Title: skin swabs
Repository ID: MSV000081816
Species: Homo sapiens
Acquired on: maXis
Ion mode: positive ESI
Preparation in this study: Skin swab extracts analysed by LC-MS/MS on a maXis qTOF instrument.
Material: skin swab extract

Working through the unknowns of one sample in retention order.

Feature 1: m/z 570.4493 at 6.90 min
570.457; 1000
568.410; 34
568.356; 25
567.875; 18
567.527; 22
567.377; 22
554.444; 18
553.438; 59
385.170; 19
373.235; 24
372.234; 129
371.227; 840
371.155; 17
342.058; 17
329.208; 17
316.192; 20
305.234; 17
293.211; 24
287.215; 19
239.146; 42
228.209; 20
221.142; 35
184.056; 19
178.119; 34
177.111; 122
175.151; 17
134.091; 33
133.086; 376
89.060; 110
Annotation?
Ion formula probably C36H60NO4+. This scan alone may not settle the call.

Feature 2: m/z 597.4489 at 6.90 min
595.383; 41
594.378; 35
577.408; 23
451.321; 23
449.227; 24
417.286; 21
417.267; 23
416.260; 181
415.255; 1000 (C18H39O10+)
397.245; 25
382.211; 24
371.222; 41
369.251; 30
353.227; 20
329.274; 23
328.213; 23
298.223; 21
297.292; 20
296.300; 33
283.175; 20
273.249; 22
265.171; 36
221.139; 99 (C10H21O5+)
219.125; 33
178.119; 26
177.110; 181
161.082; 21
147.101; 24
134.089; 27
133.087; 155 (C6H13O3+)
131.107; 30
130.087; 22
97.100; 27
89.060; 66 (C4H9O2+)
What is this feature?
Likely formula C31H64O10 ([M+H]+, ion C31H65O10+).
Candidates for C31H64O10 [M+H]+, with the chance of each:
CCCCCCCC(CCCCC)OCCOCCOCCOCCOCCOCCOCCOCCOCCO, p=0.07
CCCCCCCCCCCC(C)OCCOCCOCCOCCOCCOCCOCCOCCOCCO (in silico), p=0.06
CCCCCCCCCCCCCOCCOCCOCCOCCOCCOCCOCCOCCOCCO, p=0.05
something else, p=0.82

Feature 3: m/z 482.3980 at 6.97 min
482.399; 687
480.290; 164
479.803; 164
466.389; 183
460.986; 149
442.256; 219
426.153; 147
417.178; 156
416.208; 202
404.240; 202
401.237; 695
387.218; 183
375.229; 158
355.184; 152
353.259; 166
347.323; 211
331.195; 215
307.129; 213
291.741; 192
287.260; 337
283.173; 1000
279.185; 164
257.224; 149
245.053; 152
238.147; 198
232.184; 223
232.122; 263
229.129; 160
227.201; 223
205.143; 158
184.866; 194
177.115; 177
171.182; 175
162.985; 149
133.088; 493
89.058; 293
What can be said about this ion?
By mass alone: 89.058 C4H9O2+. Possible markers: 89.058 (polyethylene glycol unit).

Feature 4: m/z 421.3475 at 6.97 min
419.294; 109
419.185; 98
405.228; 48
402.290; 88
398.071; 35
381.246; 73
378.326; 60
377.311; 70
369.257; 69
341.174; 64
339.248; 57
317.699; 63
317.223; 87
317.167; 91
296.082; 44
271.259; 48
270.318; 20
240.149; 81
239.151; 1000 (C10H23O6+)
228.115; 54
227.204; 92
205.147; 62
201.134; 115
197.795; 45
195.125; 83
185.157; 77
177.130; 107
177.109; 156
170.197; 99
140.911; 68
133.087; 290
89.062; 86
Best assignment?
Likely formula C23H48O6 ([M+H]+, ion C23H49O6+). Class: Organooxygen compounds. This scan alone may not settle the call.
Candidates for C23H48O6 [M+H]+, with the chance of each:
CCCCCCCCCCCC(C)OCCOCCOCCOCCOCCO (in silico), p=0.08
2-[2-[2-[2-(2-tridecoxyethoxy)ethoxy]ethoxy]ethoxy]ethanol, CCCCCCCCCCCCCOCCOCCOCCOCCOCCO, p=0.07
CCCCCCCCCC(CCC)OCCOCCOCCOCCOCCO, p=0.06
something else, p=0.79

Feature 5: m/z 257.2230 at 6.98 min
257.227; 1000 (precursor)
238.129; 8
229.201; 9
217.161; 11
213.099; 7
202.164; 58
202.137; 11
201.165; 74 (C15H21+ (loss of C4H8))
190.051; 8
187.152; 89
176.153; 21
175.149; 130 (C13H19+ (loss of C6H10))
175.098; 9
173.130; 26 (C13H17+ (loss of C6H12))
163.142; 15
162.147; 17
162.131; 22
161.133; 184 (C12H17+ (loss of C7H12))
159.113; 24
150.134; 9
149.131; 19 (C11H17+)
148.122; 23
147.118; 100 (C11H15+)
145.098; 12
135.118; 29 (C10H15+)
133.100; 35 (C10H13+)
121.102; 11 (C9H13+)
120.086; 9
119.084; 18 (C9H11+)
109.101; 53 (C8H13+)
98.106; 14
97.102; 59 (C7H13+)
95.086; 16 (C7H11+)
93.069; 14 (C7H9+)
91.057; 9
81.073; 15
Annotation?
Ion formula probably C19H29+.

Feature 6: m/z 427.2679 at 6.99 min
427.272; 76 (precursor)
425.381; 66
425.341; 56
425.299; 21
406.230; 74
387.192; 55
385.159; 62
372.275; 37
371.242; 31
365.316; 35
363.187; 29
352.322; 35
348.320; 183
347.312; 1000 (C20H43O4+ (loss of SO3))
336.327; 48
317.132; 64
271.162; 52
263.231; 65
247.217; 39
206.083; 60
205.777; 45
203.127; 49 (C10H19O4+)
197.228; 53 (C14H29+)
183.116; 55 (C14H15+)
173.078; 62
151.097; 652 (C6H15O4+)
133.084; 57
109.104; 66
97.065; 62 (C6H9O+)
90.063; 68
89.058; 70 (C4H9O2+)
Identity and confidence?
Tentatively 2-[2-(2-tetradecoxyethoxy)ethoxy]ethyl hydrogen sulfate, CCCCCCCCCCCCCCOCCOCCOCCOS(=O)(=O)O or a related isomer (C20H42O7S, [M+H]+). This scan alone may not settle the call.
Candidates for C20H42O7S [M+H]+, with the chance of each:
2-[2-(2-tetradecoxyethoxy)ethoxy]ethyl hydrogen sulfate, CCCCCCCCCCCCCCOCCOCCOCCOS(=O)(=O)O, p=0.58
something else, p=0.42

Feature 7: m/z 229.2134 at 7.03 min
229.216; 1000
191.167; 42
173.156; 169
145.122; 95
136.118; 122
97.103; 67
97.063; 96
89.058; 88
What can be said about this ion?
Ion formula probably C14H29O2+. This scan alone may not settle the call.

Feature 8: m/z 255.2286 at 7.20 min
238.225; 80
237.222; 1000 (C16H29O+ (loss of H2O))
219.212; 450 (C16H27+ (loss of 2 H2O))
219.177; 78
199.166; 75
191.142; 89
185.149; 145
183.158; 70
181.153; 80
177.164; 225 (C13H21+ (loss of C3H10O2))
171.135; 105
167.143; 169 (C11H19O+ (loss of C5H12O))
165.169; 87
163.149; 212
157.159; 108 (C10H21O+ (loss of C6H10O))
157.125; 137
153.131; 72
149.130; 366
141.161; 73
139.157; 70
139.112; 94 (C9H15O+)
135.124; 223
129.092; 140 (C7H13O2+)
125.099; 300
121.113; 94
115.084; 78
113.133; 123 (C8H17+)
112.106; 78
111.118; 204 (C8H15+)
111.080; 193 (C7H11O+)
107.089; 104
101.062; 110
99.081; 159 (C6H11O+)
97.104; 202
97.068; 85
95.085; 80 (C7H11+)
What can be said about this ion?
Ion formula C16H31O2+; adduct and structure open. This scan alone may not settle the call.

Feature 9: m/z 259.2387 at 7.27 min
257.267; 135
257.195; 159
203.175; 204
202.804; 43
190.238; 97
189.169; 329
178.888; 47
177.166; 260
175.140; 166
164.152; 206
163.150; 692 (C12H19+ (loss of C7H12))
161.096; 182
149.133; 88 (C11H17+)
142.942; 168
135.118; 1000 (C10H15+)
124.123; 185
123.118; 178 (C9H15+)
121.101; 211 (C9H13+)
119.086; 232 (C9H11+)
110.107; 142
109.101; 436 (C8H13+)
97.100; 232 (C7H13+)
95.088; 253
Annotation?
Ion formula C19H31+; adduct and structure open. This scan alone may not settle the call.
Candidates, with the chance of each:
5alpha-Androstan-3beta-ol, CC12CCCC1C1CCC3CC(O)CCC3(C)C1CC2 as [M+H-H2O]+, p=0.08
CCCC=CC=C(C)C=CC1=C(C)CCCC1(C)C as [M+H]+, p=0.05
something else, p=0.87

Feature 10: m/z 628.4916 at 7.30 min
628.499; 1000 (precursor)
626.381; 25
626.049; 23
624.935; 20
613.470; 30
613.399; 20
612.475; 89
611.475; 136 (C32H67O10+ (loss of NH3))
611.420; 19
506.320; 18
415.252; 42 (C18H39O10+)
368.257; 141
366.251; 22
353.222; 23
345.269; 18
329.307; 24 (C20H41O3+)
328.238; 36
327.230; 498 (C22H31O2+)
325.018; 21
324.213; 19
285.280; 28 (C18H37O2+)
283.260; 18
265.161; 18
249.164; 18
222.175; 18
207.139; 22 (C13H19O2+)
207.021; 21
197.224; 22
196.142; 23
191.093; 23 (C8H15O5+)
177.110; 38 (C8H17O4+)
161.118; 23 (C8H17O3+)
133.086; 178 (C6H13O3+)
91.065; 18
89.098; 24 (C5H13O+)
89.060; 48 (C4H9O2+)
Which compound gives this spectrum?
Tentatively CCCCCCCCCCCCCCOCCOCCOCCOCCOCCOCCOCCOCCOCCO or a related isomer (C32H66O10, [M+NH4]+). This scan alone may not settle the call.
Candidates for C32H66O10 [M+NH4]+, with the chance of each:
CCCCCCCCCCCCCCOCCOCCOCCOCCOCCOCCOCCOCCOCCO, p=0.50
something else, p=0.50

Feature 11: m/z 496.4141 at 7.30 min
496.420; 770 (precursor)
494.557; 116
494.407; 103
485.346; 97
480.388; 115 (C25H54NO7+ (loss of CH4))
479.391; 367 (C26H55O7+ (loss of NH3))
476.297; 257
473.173; 96
458.208; 117
457.355; 109
438.358; 109
419.258; 101
405.239; 97
368.128; 104
365.245; 133
361.209; 115
327.231; 99
303.245; 142
284.173; 280 (C11H26NO7+)
283.176; 1000 (C12H27O7+)
279.179; 100
276.164; 106
259.132; 148
252.113; 117
196.871; 96
195.120; 93 (C8H19O5+)
177.117; 128
175.130; 96
159.944; 94
159.139; 94 (C9H19O2+)
147.102; 191 (C7H15O3+)
133.167; 159
133.085; 216
117.094; 97
109.102; 90 (C8H13+)
89.058; 229
What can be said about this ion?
Ion formula C26H58NO7+; adduct and structure open. This scan alone may not settle the call.

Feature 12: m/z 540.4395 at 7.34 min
537.328; 30
525.458; 34
525.429; 41
524.426; 375
523.421; 1000 (C28H59O8+ (loss of NH3))
497.365; 72
479.402; 27
446.285; 31
435.370; 51 (C24H51O6+)
430.301; 26
419.662; 26
329.305; 54
328.201; 57
327.198; 98 (C14H31O8+)
291.224; 27
262.058; 25
261.212; 34
243.026; 36
241.254; 43 (C16H33O+)
239.150; 27
229.218; 42 (C14H29O2+)
226.142; 29
223.157; 26
222.144; 29
213.107; 27
201.116; 37
197.213; 24
177.182; 25
177.113; 115
135.102; 32
133.086; 340
127.148; 27
117.091; 40 (C6H13O2+)
101.054; 25
90.976; 28
89.061; 87
What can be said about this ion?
Ion formula probably C28H62NO8+. This ion alone may not settle the call.

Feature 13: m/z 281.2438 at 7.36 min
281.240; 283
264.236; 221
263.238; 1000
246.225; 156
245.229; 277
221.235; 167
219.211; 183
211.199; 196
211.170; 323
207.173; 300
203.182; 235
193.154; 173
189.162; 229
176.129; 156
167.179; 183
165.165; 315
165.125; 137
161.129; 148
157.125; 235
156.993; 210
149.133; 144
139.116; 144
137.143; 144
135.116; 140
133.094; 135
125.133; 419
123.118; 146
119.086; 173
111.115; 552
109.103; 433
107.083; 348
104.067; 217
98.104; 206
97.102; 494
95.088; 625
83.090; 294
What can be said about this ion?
Ion formula probably C18H33O2+. This scan alone may not settle the call.

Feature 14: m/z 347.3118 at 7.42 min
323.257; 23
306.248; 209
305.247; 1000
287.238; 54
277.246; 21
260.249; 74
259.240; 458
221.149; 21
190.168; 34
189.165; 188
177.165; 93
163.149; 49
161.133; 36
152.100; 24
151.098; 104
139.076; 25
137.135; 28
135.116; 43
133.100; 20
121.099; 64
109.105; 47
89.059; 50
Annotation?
Ion formula C20H43O4+; adduct and structure open. Much of the strong signal is not assigned to this ion.

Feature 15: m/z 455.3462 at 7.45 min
439.351; 115
438.344; 302
437.345; 1000 (C30H45O2+ (loss of H2O))
411.359; 88 (C29H47O+ (loss of CO2))
410.345; 90
409.351; 538
391.337; 329 (C29H43+ (loss of CH2O2 + H2O))
329.250; 154 (C22H33O2+)
275.212; 88
275.197; 103
262.184; 80
261.178; 160
248.166; 84
247.168; 180 (C16H23O2+)
241.197; 108 (C18H25+)
235.163; 98
231.176; 166 (C16H23O+)
219.136; 79 (C14H19O2+)
216.193; 109
215.180; 211 (C16H23+)
207.173; 106 (C14H23O+)
205.158; 446 (C14H21O+)
204.186; 142
203.182; 533
201.166; 143 (C15H21+)
190.167; 91
189.163; 217 (C14H21+)
187.148; 254 (C14H19+)
177.165; 533 (C13H21+)
176.157; 86
171.118; 84 (C13H15+)
161.146; 98
148.113; 99
147.111; 97
139.112; 86 (C9H15O+)
125.095; 83 (C8H13O+)
What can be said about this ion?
Ion formula C30H47O3+; adduct and structure open. This scan alone may not settle the call.

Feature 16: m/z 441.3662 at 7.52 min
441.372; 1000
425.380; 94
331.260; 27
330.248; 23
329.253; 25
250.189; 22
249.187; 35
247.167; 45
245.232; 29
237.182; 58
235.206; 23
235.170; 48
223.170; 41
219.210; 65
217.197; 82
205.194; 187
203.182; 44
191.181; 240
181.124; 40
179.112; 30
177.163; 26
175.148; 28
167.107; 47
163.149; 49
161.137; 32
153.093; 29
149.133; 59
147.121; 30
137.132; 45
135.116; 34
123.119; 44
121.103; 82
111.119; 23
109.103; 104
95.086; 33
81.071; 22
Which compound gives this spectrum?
By mass alone: 163.149 C12H19+, 149.133 C11H17+, 81.071 C6H9+.
